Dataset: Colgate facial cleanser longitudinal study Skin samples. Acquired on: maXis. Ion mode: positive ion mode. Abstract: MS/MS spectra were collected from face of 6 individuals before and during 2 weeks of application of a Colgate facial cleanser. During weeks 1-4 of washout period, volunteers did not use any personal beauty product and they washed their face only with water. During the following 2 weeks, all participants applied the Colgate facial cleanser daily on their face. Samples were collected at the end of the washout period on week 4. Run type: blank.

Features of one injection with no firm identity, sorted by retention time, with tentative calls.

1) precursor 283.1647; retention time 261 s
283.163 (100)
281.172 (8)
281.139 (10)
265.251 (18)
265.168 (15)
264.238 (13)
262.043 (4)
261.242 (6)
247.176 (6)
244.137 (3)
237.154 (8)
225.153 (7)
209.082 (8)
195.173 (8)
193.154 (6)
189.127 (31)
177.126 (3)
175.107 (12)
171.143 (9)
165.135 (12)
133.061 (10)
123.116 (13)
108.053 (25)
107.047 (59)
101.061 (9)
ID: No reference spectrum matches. No formula scored well. Small ions: 123.116 C9H15+, 101.061 C5H9O2+.

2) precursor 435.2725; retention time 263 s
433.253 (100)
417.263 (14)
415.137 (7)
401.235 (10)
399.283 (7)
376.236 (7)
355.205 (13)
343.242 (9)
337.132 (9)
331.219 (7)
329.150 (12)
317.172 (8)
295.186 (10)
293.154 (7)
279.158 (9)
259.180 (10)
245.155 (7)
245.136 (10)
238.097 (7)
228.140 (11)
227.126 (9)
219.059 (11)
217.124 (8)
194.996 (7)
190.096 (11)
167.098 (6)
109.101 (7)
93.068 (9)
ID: Tentative composition C25H39O6+. This scan alone may not settle the call. Much of the strong signal is not assigned to this ion.

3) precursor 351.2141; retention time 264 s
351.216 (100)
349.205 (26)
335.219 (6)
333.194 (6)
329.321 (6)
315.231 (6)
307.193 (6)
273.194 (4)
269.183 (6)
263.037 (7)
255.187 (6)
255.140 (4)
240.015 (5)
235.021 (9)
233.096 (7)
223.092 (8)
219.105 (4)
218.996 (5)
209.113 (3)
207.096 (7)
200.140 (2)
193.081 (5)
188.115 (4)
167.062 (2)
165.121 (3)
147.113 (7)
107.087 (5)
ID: Ion formula C20H31O5+; adduct and structure open. This scan alone may not settle the call.

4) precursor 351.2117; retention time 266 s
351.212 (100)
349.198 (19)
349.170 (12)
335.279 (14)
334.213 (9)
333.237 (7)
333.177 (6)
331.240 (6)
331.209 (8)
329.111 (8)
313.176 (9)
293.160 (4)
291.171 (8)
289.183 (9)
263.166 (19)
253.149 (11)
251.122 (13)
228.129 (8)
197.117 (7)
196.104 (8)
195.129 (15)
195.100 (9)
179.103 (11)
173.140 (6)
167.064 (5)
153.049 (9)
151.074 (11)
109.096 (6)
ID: Tentative composition C18H32NaO5+. Another ion of the same compound would help confirm this.

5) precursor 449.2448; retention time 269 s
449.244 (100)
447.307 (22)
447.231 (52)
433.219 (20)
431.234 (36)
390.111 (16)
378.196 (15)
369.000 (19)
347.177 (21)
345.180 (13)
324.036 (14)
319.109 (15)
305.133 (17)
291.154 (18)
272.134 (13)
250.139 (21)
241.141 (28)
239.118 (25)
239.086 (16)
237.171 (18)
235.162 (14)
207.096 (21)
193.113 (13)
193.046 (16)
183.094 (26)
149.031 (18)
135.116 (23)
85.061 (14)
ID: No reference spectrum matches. No formula scored well. Neutral losses: H2O to 431.234. Small ions: 135.116 C10H15+.

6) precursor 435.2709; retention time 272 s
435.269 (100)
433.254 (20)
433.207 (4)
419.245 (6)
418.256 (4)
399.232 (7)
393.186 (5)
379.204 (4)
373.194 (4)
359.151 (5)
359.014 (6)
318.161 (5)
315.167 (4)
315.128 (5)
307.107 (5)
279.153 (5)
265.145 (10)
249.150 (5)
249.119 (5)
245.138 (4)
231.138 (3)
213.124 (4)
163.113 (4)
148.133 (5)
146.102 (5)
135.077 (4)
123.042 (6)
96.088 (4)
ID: Tentative composition C25H39O6+. This scan alone may not settle the call.

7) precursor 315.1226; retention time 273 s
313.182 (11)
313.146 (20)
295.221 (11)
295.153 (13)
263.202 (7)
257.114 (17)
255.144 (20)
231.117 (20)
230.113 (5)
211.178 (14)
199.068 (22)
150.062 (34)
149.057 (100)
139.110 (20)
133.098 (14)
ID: Tentative composition C18H19O5+. This scan alone may not settle the call. Much of the strong signal is not assigned to this ion.

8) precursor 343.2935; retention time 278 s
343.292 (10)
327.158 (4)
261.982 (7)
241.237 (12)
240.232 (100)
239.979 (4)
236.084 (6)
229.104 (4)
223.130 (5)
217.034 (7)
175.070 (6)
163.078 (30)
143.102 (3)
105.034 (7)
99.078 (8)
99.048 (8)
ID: Tentative composition C19H39N2O3+. This scan alone may not settle the call.
Fragment ions: m/z 105.034 C7H5O+; m/z 240.232 C15H30NO+; m/z 343.292 precursor

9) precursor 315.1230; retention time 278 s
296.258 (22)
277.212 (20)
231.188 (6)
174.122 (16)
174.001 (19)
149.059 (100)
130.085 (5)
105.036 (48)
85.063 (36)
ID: Likely Diethylene glycol dibenzoate, O=C(OCCOCCOC(=O)c1ccccc1)c1ccccc1 (C18H18O5, [M+H]+). Much of the strong signal is not assigned to this ion.

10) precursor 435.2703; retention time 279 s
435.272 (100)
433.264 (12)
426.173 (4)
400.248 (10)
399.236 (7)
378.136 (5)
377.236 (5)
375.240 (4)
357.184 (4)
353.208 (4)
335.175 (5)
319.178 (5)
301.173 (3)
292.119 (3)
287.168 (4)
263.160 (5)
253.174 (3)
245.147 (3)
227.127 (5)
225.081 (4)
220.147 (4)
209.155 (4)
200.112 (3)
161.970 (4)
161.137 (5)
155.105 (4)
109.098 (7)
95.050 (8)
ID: Tentative composition C25H39O6+. This scan alone may not settle the call.

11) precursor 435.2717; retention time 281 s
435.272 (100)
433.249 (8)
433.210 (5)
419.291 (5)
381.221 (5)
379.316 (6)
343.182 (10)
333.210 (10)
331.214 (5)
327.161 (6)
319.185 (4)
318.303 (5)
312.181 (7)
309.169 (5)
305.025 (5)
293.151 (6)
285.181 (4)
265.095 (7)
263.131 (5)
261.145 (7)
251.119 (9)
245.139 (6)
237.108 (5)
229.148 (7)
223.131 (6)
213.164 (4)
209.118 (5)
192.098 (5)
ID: Tentative composition C25H39O6+. This scan alone may not settle the call.

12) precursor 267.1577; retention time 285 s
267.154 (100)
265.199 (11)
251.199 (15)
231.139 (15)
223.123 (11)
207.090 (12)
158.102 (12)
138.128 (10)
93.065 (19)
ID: Tentative composition C13H24NaO4+. This scan alone may not settle the call.

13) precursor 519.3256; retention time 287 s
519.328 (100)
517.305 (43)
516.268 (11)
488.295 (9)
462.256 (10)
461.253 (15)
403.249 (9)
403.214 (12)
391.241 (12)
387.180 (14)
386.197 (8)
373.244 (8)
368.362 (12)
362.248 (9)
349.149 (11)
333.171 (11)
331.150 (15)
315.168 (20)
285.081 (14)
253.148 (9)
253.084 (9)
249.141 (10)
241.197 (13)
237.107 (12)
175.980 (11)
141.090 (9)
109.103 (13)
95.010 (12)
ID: Tentative composition C28H48NaO7+. This scan alone may not settle the call. Much of the strong signal is not assigned to this ion.

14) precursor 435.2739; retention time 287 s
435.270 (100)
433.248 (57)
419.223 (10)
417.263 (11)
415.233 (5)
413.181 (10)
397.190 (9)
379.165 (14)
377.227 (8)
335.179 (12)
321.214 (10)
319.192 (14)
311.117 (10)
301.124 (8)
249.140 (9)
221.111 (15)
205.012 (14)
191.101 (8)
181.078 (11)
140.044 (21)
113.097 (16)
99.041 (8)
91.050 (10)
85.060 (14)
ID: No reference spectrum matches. No formula scored well. Neutral losses: H2O to 417.263. Small ions: 140.044 C5H6N3O2+, 113.097 C7H13O+.

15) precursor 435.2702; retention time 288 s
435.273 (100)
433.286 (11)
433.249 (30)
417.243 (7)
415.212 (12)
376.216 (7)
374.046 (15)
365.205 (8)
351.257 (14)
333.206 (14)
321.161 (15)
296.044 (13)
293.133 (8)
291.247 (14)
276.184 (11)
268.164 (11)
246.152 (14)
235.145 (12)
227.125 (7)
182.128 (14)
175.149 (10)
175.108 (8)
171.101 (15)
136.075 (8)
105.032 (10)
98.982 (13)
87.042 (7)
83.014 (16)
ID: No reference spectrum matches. No formula scored well. Small ions: 83.014 C4H3O2+.

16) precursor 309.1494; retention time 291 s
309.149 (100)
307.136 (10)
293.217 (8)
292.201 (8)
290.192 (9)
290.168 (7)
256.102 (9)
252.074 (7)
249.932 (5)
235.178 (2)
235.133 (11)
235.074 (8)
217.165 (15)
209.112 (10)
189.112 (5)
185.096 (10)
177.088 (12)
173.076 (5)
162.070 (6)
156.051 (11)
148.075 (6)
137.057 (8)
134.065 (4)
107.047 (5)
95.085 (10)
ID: Tentative composition C20H21O3+. This scan alone may not settle the call.

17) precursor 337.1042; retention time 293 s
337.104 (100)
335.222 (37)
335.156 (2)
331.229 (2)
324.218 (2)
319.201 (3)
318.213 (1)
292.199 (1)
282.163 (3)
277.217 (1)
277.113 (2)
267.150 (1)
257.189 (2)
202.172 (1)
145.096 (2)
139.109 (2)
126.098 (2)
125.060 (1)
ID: Tentative composition C18H18NaO5+. Another ion of the same compound would help confirm this.

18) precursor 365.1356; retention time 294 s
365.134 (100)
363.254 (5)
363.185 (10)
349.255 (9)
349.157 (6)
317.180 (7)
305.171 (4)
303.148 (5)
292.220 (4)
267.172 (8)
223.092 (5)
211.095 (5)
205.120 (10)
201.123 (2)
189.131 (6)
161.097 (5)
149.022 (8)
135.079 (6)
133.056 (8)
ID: Tentative composition C20H22NaO5+. Another ion of the same compound would help confirm this.

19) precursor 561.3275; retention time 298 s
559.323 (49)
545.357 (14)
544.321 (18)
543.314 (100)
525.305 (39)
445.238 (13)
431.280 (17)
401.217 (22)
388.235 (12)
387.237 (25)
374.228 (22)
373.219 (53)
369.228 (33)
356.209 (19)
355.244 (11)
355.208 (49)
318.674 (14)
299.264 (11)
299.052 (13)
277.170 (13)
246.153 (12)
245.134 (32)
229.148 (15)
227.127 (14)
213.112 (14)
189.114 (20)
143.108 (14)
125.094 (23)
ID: Ion formula C28H49O11+; adduct and structure open. This scan alone may not settle the call.
